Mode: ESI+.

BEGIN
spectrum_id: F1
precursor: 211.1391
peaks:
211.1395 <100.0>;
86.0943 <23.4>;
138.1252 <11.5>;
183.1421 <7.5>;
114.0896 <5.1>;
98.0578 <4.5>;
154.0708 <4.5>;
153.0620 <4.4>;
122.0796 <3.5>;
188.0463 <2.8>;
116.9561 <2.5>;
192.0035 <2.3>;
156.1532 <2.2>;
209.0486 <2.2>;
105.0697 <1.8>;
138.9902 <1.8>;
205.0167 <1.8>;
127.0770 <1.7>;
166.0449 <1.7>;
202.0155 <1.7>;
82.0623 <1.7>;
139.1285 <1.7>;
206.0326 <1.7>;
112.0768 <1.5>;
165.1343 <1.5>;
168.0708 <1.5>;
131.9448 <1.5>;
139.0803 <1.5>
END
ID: Precursor loses CO to 183.1421. Low-mass fragments fit 122.0796 C4H12NO3+. Eluted at 3.7 min.

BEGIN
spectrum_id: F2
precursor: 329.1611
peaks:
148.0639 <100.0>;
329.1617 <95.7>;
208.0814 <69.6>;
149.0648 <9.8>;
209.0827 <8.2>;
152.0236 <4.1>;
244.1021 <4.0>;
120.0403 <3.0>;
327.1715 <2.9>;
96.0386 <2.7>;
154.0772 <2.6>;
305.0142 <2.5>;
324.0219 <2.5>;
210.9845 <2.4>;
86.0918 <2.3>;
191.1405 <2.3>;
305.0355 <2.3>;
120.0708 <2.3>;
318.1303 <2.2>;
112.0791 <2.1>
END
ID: Ranked ion formulas (unconfirmed): C17H21N4O3+, score 0.55. Top candidate: [M+H]+ of C17H20N4O3. Eluted at 3.6 min.

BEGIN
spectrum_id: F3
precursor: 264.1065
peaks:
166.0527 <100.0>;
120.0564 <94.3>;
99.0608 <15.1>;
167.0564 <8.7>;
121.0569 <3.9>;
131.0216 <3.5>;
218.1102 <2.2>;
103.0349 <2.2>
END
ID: Not annotated. Eluted at 3.3 min.

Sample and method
Source given for the study: Escherichia coli
MS platform: maXis 4G
Study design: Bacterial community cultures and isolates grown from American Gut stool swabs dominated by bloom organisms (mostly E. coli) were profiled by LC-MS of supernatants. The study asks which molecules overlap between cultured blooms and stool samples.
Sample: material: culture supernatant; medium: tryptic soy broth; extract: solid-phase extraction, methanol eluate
Study: AMG Bloom Attack
Tags: bacteria, cultures, bloom
MassIVE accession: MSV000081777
